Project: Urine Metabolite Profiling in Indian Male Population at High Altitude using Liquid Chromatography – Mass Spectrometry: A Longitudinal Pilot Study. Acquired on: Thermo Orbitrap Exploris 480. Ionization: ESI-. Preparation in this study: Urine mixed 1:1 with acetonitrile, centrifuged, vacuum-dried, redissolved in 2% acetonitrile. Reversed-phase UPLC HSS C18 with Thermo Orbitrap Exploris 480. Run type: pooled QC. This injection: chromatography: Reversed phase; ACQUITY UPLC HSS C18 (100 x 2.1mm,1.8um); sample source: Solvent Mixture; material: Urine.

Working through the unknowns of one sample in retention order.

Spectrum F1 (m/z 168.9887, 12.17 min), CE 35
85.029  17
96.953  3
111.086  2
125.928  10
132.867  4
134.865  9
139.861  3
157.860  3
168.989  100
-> Reads as inorganic or metal-containing ion. A better scan would help confirm this.

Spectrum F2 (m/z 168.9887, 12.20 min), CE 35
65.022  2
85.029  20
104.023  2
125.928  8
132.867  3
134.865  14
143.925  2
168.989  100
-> Reads as inorganic or metal-containing ion. A better scan would help confirm this.

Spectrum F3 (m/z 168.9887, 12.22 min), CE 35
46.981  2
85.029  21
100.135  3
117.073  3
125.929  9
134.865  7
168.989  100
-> Reads as inorganic or metal-containing ion. A better scan would help confirm this.

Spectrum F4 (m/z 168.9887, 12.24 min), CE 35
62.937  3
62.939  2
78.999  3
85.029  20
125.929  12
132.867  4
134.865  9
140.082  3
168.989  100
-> Reads as inorganic or metal-containing ion. A better scan would help confirm this.

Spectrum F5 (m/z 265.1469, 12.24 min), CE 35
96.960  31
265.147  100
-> Ion C12H25O4S-, likely [M-H]- of C12H26O4S; structure open. Likely class: Organic sulfuric acids and derivatives.
Ranked candidates for C12H26O4S [M-H]-: Dodecyl sulfate, CCCCCCCCCCCCOS(=O)(=O)O: 30% | dodecan-5-yl hydrogen sulfate, CCCCCCCC(CCCC)OS(=O)(=O)O: 4% | 2-butyloctyl hydrogen sulfate, CCCCCCC(CCCC)COS(=O)(=O)O: 3% | something else: 63%

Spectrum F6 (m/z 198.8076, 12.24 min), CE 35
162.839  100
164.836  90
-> Reads as inorganic or metal-containing ion. The spectrum may be mixed.

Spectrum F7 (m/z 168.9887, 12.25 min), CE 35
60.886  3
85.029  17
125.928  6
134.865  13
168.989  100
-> Reads as inorganic or metal-containing ion. A better scan would help confirm this.

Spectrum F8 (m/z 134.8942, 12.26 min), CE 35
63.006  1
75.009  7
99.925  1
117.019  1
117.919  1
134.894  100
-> No annotation.

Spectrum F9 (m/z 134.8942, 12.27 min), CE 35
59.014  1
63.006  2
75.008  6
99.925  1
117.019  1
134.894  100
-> No annotation.

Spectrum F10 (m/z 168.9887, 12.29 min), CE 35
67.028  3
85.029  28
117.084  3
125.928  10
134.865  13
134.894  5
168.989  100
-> Reads as inorganic or metal-containing ion.

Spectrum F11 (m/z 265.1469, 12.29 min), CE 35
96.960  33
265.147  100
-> Ion C12H25O4S-, likely [M-H]- of C12H26O4S; structure open. Likely class: Organic sulfuric acids and derivatives.
Ranked candidates for C12H26O4S [M-H]-: Dodecyl sulfate, CCCCCCCCCCCCOS(=O)(=O)O: 30% | dodecan-5-yl hydrogen sulfate, CCCCCCCC(CCCC)OS(=O)(=O)O: 4% | 2-butyloctyl hydrogen sulfate, CCCCCCC(CCCC)COS(=O)(=O)O: 3% | something else: 63%

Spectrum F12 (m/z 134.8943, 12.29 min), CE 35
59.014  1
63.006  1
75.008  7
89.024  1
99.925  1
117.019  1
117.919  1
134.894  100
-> No confident match or formula.

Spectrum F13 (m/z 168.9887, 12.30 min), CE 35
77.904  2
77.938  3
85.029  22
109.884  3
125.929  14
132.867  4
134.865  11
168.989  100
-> Reads as inorganic or metal-containing ion. A better scan would help confirm this.

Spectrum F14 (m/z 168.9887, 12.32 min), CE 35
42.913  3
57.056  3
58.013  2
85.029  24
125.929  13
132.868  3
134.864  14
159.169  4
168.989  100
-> Reads as inorganic or metal-containing ion. A better scan would help confirm this.

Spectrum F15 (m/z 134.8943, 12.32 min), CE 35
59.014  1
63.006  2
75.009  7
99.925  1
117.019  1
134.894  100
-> Unassigned.

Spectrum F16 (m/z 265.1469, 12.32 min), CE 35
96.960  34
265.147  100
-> Ion C12H25O4S-, likely [M-H]- of C12H26O4S; structure open. Likely class: Organic sulfuric acids and derivatives.
Ranked candidates for C12H26O4S [M-H]-: Dodecyl sulfate, CCCCCCCCCCCCOS(=O)(=O)O: 30% | dodecan-5-yl hydrogen sulfate, CCCCCCCC(CCCC)OS(=O)(=O)O: 4% | 2-butyloctyl hydrogen sulfate, CCCCCCC(CCCC)COS(=O)(=O)O: 3% | something else: 63%
